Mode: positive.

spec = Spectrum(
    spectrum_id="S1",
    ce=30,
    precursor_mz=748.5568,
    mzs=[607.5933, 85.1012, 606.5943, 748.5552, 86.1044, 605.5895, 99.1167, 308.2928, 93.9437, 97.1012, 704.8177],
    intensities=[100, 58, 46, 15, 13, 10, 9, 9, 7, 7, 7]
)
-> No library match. No confident formula. Fragments with one fitting formula: 99.1167 C7H15+, 97.1012 C7H13+, 85.1012 C6H13+. The spectrum may be mixed. Elutes at 17.5 min.

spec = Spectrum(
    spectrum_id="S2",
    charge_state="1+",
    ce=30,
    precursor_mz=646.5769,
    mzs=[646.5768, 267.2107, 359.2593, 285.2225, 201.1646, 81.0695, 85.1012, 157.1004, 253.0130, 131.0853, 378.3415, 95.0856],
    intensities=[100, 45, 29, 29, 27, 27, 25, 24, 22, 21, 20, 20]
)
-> Best ion formula, uncertain: C41H76NO4+. Elutes at 17.4 min.
Peaks:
  m/z 646.5768 precursor
  m/z 267.2107 C20H27+
  m/z 157.1004 C12H13+
  m/z 131.0853 C10H11+
  m/z 95.0856 C7H11+
  m/z 85.1012 C6H13+
  m/z 81.0695 C6H9+

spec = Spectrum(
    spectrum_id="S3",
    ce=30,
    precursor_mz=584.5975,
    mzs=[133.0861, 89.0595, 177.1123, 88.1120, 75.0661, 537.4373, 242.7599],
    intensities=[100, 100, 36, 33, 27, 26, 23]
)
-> Best ion formula, uncertain: C37H78NO3+. This scan alone may not settle the call. Elutes at 17.4 min.
Peaks:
  m/z 88.1120 C5H14N+

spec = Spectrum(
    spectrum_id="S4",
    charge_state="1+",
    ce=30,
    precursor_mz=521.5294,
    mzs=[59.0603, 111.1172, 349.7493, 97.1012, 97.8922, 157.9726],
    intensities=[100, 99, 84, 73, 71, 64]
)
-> Best ion formula, uncertain: C35H69O2+. Another ion of the same compound would help confirm this. Much of the strong signal is not assigned to this ion. The spectrum may be mixed. Elutes at 17.5 min.

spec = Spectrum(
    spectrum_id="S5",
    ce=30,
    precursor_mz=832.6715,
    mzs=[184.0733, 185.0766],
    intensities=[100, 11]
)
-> A weak lead: PC 39:1, C47H92NO8P, [M+H]+. What was isolated is the M+2 isotope of that ion. The spectrum may be mixed. Elutes at 17.5 min.

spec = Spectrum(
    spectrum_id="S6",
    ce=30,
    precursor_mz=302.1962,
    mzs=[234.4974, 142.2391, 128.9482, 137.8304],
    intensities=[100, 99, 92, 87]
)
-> Best ion formula, uncertain: C15H28NO5+. This scan alone may not settle the call. Much of the strong signal is not assigned to this ion. Elutes at 17.5 min.

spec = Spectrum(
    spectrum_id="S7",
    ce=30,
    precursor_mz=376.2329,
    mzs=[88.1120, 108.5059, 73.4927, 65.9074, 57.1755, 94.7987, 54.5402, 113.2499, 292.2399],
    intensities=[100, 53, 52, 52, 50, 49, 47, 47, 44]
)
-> Best ion formula, uncertain: C18H34NO7+. This scan alone may not settle the call. Much of the strong signal is not assigned to this ion. Elutes at 17.4 min.

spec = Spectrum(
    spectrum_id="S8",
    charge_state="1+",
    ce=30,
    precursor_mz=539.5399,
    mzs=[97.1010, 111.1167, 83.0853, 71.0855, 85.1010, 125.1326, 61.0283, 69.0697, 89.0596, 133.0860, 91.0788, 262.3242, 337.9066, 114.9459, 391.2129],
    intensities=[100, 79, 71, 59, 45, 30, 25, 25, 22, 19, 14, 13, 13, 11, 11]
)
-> C35H71O3+; most likely C35H70O3 as [M+H]+. No structure assigned. Elutes at 17.4 min.
Possible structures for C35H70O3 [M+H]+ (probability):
  CC(=O)OCCCCCCCCCCCCCCCCCCCCCCCCCCCCCCCCCO (in silico) 0.15
  not listed 0.85
Peaks:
  m/z 125.1326 C9H17+
  m/z 111.1167 C8H15+
  m/z 97.1010 C7H13+
  m/z 85.1010 C6H13+
  m/z 83.0853 C6H11+
  m/z 71.0855 C5H11+
  m/z 69.0697 C5H9+
  m/z 61.0283 C2H5O2+

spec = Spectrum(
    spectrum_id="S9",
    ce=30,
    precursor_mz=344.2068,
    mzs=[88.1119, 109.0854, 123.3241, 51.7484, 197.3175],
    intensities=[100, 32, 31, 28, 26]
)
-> Best ion formula, uncertain: C17H30NO6+. Another ion of the same compound would help confirm this. Much of the strong signal is not assigned to this ion. Elutes at 17.5 min.

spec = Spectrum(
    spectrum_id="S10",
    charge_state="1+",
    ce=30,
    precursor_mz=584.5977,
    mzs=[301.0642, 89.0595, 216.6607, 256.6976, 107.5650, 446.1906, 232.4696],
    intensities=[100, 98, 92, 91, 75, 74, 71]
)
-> Best ion formula, uncertain: C37H78NO3+. This scan alone may not settle the call. Much of the strong signal is not assigned to this ion. Elutes at 17.5 min.

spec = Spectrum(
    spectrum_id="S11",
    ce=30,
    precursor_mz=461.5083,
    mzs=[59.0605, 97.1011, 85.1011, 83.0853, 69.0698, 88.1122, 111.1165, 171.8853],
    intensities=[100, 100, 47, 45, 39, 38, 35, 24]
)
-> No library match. No confident formula. Fragments with one fitting formula: 111.1165 C8H15+, 97.1011 C7H13+, 88.1122 C5H14N+, 85.1011 C6H13+, 83.0853 C6H11+, 69.0698 C5H9+, 59.0605 C2H7N2+. The spectrum may be mixed. Elutes at 17.5 min.

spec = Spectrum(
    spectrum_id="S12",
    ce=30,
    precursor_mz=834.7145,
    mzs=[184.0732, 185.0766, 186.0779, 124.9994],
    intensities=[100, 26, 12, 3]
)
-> Likely the lipid SM 42:0;O3 (C47H97N2O7P, [M+H]+). What was isolated is the M+1 isotope of that ion. Elutes at 17.4 min.

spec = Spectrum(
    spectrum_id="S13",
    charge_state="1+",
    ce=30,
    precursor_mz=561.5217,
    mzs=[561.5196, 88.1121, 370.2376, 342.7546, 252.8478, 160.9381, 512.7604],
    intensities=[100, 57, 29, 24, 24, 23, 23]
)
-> Best ion formula, uncertain: C35H70NaO3+. Another ion of the same compound would help confirm this. Much of the strong signal is not assigned to this ion. Elutes at 17.5 min.

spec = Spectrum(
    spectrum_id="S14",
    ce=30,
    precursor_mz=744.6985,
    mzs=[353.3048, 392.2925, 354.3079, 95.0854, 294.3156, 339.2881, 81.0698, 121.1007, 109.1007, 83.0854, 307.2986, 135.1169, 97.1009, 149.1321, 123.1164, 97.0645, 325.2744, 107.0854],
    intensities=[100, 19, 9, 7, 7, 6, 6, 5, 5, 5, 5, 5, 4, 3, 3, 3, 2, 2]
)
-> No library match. Ranked ion formulas (unconfirmed): C45H95NO4P+ (score 0.15, explains 89%). Fragments with one fitting formula: 121.1007 C9H13+, 109.1007 C8H13+, 95.0854 C7H11+, 83.0854 C6H11+, 81.0698 C6H9+. The spectrum may be mixed. Elutes at 17.5 min.

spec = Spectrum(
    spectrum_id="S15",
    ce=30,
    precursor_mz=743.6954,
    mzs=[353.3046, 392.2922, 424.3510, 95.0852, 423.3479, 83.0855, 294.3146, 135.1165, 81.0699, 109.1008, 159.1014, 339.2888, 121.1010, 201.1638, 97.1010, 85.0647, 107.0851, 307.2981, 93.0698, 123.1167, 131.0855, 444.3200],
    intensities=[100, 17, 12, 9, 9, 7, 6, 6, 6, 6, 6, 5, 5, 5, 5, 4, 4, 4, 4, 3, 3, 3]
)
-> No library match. No confident formula. Fragments with one fitting formula: 159.1014 C8H15O3+, 135.1165 C10H15+, 121.1010 C9H13+, 109.1008 C8H13+, 95.0852 C7H11+, 83.0855 C6H11+, 81.0699 C6H9+. The spectrum may be mixed. Elutes at 17.4 min.

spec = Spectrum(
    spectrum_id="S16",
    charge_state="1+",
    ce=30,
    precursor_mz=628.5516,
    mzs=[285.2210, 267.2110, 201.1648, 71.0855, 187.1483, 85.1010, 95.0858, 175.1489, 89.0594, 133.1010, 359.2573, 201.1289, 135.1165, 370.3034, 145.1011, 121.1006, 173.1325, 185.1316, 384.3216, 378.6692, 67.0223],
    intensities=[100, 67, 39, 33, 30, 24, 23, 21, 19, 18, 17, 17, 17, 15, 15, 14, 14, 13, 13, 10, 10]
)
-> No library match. No confident formula. Fragments with one fitting formula: 173.1325 C13H17+, 145.1011 C11H13+, 135.1165 C10H15+, 133.1010 C10H13+, 121.1006 C9H13+, 95.0858 C7H11+, 89.0594 C4H9O2+, 85.1010 C6H13+, 71.0855 C5H11+. Possible markers: 89.0594 (polyethylene glycol unit). The spectrum may be mixed. Elutes at 17.4 min.

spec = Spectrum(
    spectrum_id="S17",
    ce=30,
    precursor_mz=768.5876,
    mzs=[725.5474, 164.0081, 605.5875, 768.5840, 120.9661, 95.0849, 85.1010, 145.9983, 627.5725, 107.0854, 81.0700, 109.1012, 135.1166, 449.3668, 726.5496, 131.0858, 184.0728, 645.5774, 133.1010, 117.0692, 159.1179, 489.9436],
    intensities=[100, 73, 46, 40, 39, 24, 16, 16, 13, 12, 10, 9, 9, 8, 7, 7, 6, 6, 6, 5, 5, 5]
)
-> Best ion formula, uncertain: C42H84NNaO7P+. Likely class: Glycerophospholipids. Elutes at 17.4 min.
Peaks:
  m/z 768.5840 precursor
  m/z 645.5774 C40H78NaO4+
  m/z 164.0081 C2H8NNaO4P+
  m/z 145.9983 C2H6NNaO3P+
  m/z 135.1166 C10H15+
  m/z 133.1010 C10H13+
  m/z 131.0858 C10H11+
  m/z 117.0692 C9H9+
  m/z 109.1012 C8H13+
  m/z 107.0854 C8H11+
  m/z 95.0849 C7H11+
  m/z 85.1010 C6H13+
  m/z 81.0700 C6H9+

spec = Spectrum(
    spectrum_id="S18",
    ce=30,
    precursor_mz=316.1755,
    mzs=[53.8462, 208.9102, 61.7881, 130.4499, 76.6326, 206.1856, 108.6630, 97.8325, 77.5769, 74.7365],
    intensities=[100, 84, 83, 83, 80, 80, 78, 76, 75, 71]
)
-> Best ion formula, uncertain: C15H26NO6+. Another ion of the same compound would help confirm this. Much of the strong signal is not assigned to this ion. The spectrum may be mixed. Elutes at 17.5 min.

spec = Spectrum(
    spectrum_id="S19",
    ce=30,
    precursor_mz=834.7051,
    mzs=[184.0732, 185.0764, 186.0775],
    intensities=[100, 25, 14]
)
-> Best ion formula, uncertain: C46H97N3O7P+. Another ion of the same compound would help confirm this. Elutes at 17.5 min.
Peaks:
  m/z 184.0732 C5H15NO4P+

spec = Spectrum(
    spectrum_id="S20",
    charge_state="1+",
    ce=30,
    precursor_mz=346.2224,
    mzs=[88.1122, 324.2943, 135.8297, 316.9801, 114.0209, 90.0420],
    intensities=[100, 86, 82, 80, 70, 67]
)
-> Best ion formula, uncertain: C17H32NO6+. This scan alone may not settle the call. Much of the strong signal is not assigned to this ion. Elutes at 17.5 min.

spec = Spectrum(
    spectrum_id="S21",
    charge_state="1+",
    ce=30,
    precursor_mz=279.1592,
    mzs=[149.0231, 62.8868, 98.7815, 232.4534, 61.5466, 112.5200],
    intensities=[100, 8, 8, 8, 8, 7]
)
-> C16H23O4+; most likely C16H22O4 as [M+H]+. No structure assigned. Likely class: Benzene and substituted derivatives. This scan alone may not settle the call. Elutes at 17.5 min.
Possible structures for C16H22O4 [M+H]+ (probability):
  Dibutyl phthalate, CCCCOC(=O)c1ccccc1C(=O)OCCCC 0.30
  Diisobutyl phthalate, CC(C)COC(=O)c1ccccc1C(=O)OCC(C)C 0.16
  Octyl hydrogen phthalate, CCCCCCCCOC(=O)c1ccccc1C(=O)O 0.03
  not listed 0.51
Peaks:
  m/z 149.0231 C8H5O3+

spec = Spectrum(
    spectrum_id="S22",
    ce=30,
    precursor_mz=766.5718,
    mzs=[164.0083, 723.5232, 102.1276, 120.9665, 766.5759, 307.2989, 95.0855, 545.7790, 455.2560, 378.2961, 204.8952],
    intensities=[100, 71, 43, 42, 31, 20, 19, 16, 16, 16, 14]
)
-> C42H82NNaO7P+; most likely C42H82NO7P as [M+Na]+. No structure assigned. Likely class: Glycerophospholipids. Elutes at 17.5 min.
Peaks:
  m/z 766.5759 precursor
  m/z 378.2961 C21H41NNaO3+
  m/z 307.2989 C21H39O+
  m/z 164.0083 C2H8NNaO4P+
  m/z 102.1276 C6H16N+
  m/z 95.0855 C7H11+

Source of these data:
Organism or sample type: Caenorhabditis elegans
Mass spectrometer: Thermo Orbitrap ID-X Tribrid
Study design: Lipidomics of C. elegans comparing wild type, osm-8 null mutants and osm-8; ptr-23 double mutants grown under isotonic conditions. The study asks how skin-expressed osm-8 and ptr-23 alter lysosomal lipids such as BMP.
Sample: method: positive mode lipidomics, C18; time: day 1 adult; medium: NGM plates with OP50, 51 mM NaCl; material: whole worms (day 1 adults); genotype: wild type
Study: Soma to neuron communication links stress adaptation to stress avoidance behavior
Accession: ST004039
